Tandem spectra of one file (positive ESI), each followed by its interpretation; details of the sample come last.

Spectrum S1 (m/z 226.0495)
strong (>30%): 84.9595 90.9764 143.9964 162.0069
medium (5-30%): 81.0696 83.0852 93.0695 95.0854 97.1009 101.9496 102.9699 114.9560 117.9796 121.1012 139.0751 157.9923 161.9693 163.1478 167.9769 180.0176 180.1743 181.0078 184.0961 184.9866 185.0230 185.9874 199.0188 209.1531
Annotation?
Not annotated. Retention time: 273 s.

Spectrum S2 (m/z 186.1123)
strong (>30%): 57.0701 [C4H9+ (C5H7NO3 lost)] 81.0697 [C6H9+ (C3H7NO3 lost)] 85.0283 [C4H5O2+ (C5H11NO lost)] 102.0548 [C4H8NO2+ (C5H8O lost)] 102.0912 [C5H12NO+ (C4H4O2 lost)] 121.1009 167.1064
medium (5-30%): 67.0542 [C5H7+ (C4H9NO3 lost)] 79.0540 [C6H7+ (C3H9NO3 lost)] 82.0731 83.0856 [C6H11+ (C3H5NO3 lost)] 84.9596 85.0646 [C5H9O+ (C4H7NO2 lost)] 88.0214 93.0698 [C7H9+ (C2H7NO3 lost)] 95.0854 [C7H11+ (C2H5NO3 lost)] 107.0854 [C8H11+ (CH5NO3 lost)] 122.1043 123.0804 [C8H11O+ (CH5NO2 lost)] 123.1166 124.1197 125.0593 [C7H9O2+ (C2H7NO lost)] 144.1380 149.0958 151.0759 [C9H11O2+ (H2O + NH3 lost)] 168.1109
weak (<5%): 58.0653 [C3H8N+ (C6H8O3 lost)] 104.0703 [C4H10NO2+ (C5H6O lost)]
Annotation?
Likely formula C9H15NO3 ([M+H]+, ion C9H16NO3+). Retention time: 273 s.
Ranked candidates for C9H15NO3 [M+H]+: CC(=O)CC(=O)NC(=O)CC(C)C (in silico) 0.07; 2-methyl-N-(3-oxobutanoyl)butanamide, CCC(C)C(=O)NC(=O)CC(C)=O 0.06; N-(3-oxobutanoyl)pentanamide, CCCCC(=O)NC(=O)CC(C)=O 0.04; none of these 0.83

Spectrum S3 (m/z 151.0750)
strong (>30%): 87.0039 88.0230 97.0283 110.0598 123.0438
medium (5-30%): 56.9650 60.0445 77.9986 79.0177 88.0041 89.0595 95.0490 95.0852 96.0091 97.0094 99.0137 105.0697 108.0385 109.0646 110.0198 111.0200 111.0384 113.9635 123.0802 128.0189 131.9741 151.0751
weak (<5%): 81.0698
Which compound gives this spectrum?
Ion formula C9H11O2+; adduct and structure open. A better scan would help confirm this. Some main peaks are unassigned, so the spectrum may be mixed. Retention time: 273 s.

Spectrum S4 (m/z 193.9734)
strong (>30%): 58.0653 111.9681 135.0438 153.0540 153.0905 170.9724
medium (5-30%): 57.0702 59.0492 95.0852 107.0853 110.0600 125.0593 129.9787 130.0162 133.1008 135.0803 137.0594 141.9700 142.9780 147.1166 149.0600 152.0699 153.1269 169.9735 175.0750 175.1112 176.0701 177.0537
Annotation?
Unknown. Retention time: 275 s.

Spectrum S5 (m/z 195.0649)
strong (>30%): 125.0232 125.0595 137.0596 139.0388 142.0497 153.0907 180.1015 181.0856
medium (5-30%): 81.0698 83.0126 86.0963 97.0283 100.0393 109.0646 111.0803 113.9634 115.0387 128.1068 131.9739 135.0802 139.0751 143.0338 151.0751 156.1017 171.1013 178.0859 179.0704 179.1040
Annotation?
Likely formula C10H10O4 ([M+H]+, ion C10H11O4+). Some main peaks are unassigned, so the spectrum may be mixed. Retention time: 280 s.

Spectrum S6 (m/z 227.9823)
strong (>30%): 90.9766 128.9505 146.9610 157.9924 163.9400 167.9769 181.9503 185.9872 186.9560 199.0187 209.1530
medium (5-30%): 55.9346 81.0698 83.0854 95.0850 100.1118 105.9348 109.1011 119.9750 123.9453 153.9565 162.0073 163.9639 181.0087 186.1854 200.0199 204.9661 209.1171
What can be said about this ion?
Probably not a sample metabolite as such: iron adduct ion, FeC6H8N2O4+. Retention time: 280 s.

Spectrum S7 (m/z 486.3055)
strong (>30%): 244.1539 [C12H22NO4+] 486.3040 [C25H44NO8+ (precursor)]
medium (5-30%): 84.0806 [C5H10N+] 101.0230 [C4H5O3+] 102.0914 [C5H12NO+] 123.1168 [C9H15+] 145.0491 [C6H9O4+] 202.1073 [C9H16NO4+] 350.8910
weak (<5%): 60.9386 167.0904 [C6H15O5+] 463.5167
What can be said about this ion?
Ion formula probably C25H44NO8+. Retention time: 281 s.
Ranked candidates for C25H43NO8 [M+H]+: CC(C)OC(=O)CCC(=O)OCCN1C(C)(C)CC(OC(=O)CCC(=O)OC(C)C)CC1(C)C (in silico) 0.11; none of these 0.89

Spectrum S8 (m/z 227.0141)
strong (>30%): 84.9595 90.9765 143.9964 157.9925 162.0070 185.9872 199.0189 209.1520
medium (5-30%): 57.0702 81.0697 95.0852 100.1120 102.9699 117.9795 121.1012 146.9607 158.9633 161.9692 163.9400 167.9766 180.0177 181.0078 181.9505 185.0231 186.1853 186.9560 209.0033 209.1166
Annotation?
Neutral losses: CO to 199.0189, CH2O2 to 181.0078. Retention time: 281 s.

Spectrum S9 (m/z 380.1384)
strong (>30%): 91.0540 [C7H7+ benzyl/tropylium] 132.0805 [C9H10N+] 380.1381 [C24H18N3O2+ (precursor)]
medium (5-30%): 323.1170 [C22H15N2O+ (C2H3NO lost)]
weak (<5%): 133.0840
Identity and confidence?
[M+H]+ of C24H17N3O2, probably Benzomalvin B, CN1C(=O)c2ccccc2-n2c(nc3ccccc3c2=O)C1=Cc1ccccc1. Retention time: 281 s.
Ranked candidates for C24H17N3O2 [M+H]+: Benzomalvin B, CN1C(=O)c2ccccc2-n2c(nc3ccccc3c2=O)C1=Cc1ccccc1 0.72; none of these 0.28

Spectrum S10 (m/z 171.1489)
strong (>30%): 72.0443 [C3H6NO+ (C6H13N lost)] 89.0707 [C3H9N2O+ (C6H10 lost)] 171.1488 [C9H19N2O+ (precursor)]
medium (5-30%): 83.0853 [C6H11+ (C3H8N2O lost)] 130.9662 148.0181 148.9767
weak (<5%): 55.0545 [C4H7+ (C5H12N2O lost)] 97.0074 120.0235 125.9607 130.0077 130.0497
Which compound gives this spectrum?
[M+H]+ of C9H18N2O; a weak lead is 3-Cyclohexyl-1,1-dimethylurea, CN(C)C(=O)NC1CCCCC1 or something close to it. Retention time: 282 s.
Ranked candidates for C9H18N2O [M+H]+: 3-Cyclohexyl-1,1-dimethylurea, CN(C)C(=O)NC1CCCCC1 0.48; none of these 0.52

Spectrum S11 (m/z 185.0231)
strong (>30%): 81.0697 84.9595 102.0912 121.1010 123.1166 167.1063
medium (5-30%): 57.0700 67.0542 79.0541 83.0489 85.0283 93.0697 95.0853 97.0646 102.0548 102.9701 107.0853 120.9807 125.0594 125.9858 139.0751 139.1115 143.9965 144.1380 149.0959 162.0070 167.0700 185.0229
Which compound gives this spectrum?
Probably not a sample metabolite as such: calcium adduct ion, CaC5H9N2O3+. A better scan would help confirm this. Retention time: 284 s.

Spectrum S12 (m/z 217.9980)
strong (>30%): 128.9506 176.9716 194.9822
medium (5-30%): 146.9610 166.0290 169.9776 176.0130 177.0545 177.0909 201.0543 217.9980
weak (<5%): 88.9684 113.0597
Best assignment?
Likely inorganic or metal-containing ion. Retention time: 284 s.

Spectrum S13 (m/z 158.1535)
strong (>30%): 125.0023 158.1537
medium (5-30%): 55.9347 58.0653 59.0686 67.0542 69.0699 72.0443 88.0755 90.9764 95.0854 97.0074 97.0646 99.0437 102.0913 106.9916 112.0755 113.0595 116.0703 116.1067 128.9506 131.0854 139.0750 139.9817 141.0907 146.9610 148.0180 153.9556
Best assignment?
Likely formula C9H19NO ([M+H]+, ion C9H20NO+). Retention time: 285 s.

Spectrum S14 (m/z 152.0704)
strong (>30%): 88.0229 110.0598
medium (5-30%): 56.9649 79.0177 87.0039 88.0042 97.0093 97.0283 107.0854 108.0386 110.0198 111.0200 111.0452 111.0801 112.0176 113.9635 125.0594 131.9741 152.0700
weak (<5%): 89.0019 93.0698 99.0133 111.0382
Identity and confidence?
Likely formula C8H9NO2 ([M+H]+, ion C8H10NO2+). Some main peaks are unassigned, so the spectrum may be mixed. Retention time: 288 s.

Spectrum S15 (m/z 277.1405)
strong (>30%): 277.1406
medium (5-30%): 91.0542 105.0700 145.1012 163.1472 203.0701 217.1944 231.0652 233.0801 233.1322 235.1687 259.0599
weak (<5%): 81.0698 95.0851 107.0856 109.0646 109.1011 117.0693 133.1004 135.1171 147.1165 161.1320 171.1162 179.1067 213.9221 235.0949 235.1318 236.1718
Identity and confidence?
Ion formula probably C14H22NaO4+. This ion alone may not settle the call. Retention time: 288 s.

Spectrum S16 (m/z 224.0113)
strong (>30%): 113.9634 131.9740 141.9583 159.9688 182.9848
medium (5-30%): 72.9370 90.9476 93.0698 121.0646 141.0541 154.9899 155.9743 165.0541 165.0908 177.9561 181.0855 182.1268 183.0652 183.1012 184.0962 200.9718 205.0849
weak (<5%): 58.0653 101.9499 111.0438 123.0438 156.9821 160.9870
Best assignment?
Probably not a sample metabolite as such: iron adduct ion, FeC7H10N3O2+. Retention time: 288 s.

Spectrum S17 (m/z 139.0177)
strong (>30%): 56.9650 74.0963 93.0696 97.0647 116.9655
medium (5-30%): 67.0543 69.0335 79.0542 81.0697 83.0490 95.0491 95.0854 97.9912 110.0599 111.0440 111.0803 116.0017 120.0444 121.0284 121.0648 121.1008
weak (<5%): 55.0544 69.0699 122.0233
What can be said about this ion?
Probably not a sample metabolite as such: calcium adduct ion, CaC4H7N2O+. A better scan would help confirm this. Retention time: 289 s.

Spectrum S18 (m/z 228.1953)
strong (>30%): 67.0542 [C5H7+ (C8H19NO2 lost)] 81.0697 [C6H9+ (C7H17NO2 lost)] 83.0853 [C6H11+ (C7H15NO2 lost)] 95.0854 [C7H11+ (C6H15NO2 lost)] 97.1009 [C7H13+ (C6H13NO2 lost)] 109.1010 [C8H13+ (C5H13NO2 lost)] 128.9504 146.9610 163.9399 163.9639 175.1478 [C13H19+ (2 H2O + NH3 lost)] 181.9502 186.9557 193.1586 [C13H21O+ (H2O + NH3 lost)]
medium (5-30%): 55.0545 [C4H7+ (C9H19NO2 lost)] 57.0700 [C4H9+ (C9H17NO2 lost)] 69.0698 [C5H9+ (C8H17NO2 lost)] 97.0646 [C6H9O+ (C7H17NO lost)] 100.1117 [C6H14N+ (C7H12O2 lost)] 119.0854 [C9H11+ (C4H15NO2 lost)] 133.1009 [C10H13+ (C3H13NO2 lost)] 137.0959 147.1165 [C11H15+ (C2H11NO2 lost)] 151.1479 [C11H19+ (C2H7NO2 lost)] 169.9756 204.9664 209.1531 228.1950 [C13H26NO2+ (precursor)]
What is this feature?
Likely formula C13H25NO2 ([M+H]+, ion C13H26NO2+). Retention time: 290 s.

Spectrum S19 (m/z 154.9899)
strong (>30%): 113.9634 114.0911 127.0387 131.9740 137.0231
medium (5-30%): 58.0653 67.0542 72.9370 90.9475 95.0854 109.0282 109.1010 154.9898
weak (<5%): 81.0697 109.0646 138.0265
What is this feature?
Probably not a sample metabolite as such: iron adduct ion, FeC4H7N2O+. A better scan would help confirm this. Retention time: 291 s.

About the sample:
Mass spectrometer: Q Exactive
Preparation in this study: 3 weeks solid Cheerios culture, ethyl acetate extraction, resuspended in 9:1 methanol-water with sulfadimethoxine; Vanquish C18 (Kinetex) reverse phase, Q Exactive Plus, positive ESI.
Run type: pooled QC
Method: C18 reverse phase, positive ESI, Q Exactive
Study: Chemical and Genetic Fungal Diversity
Keywords: LCMS, ALTERNARIA
Repository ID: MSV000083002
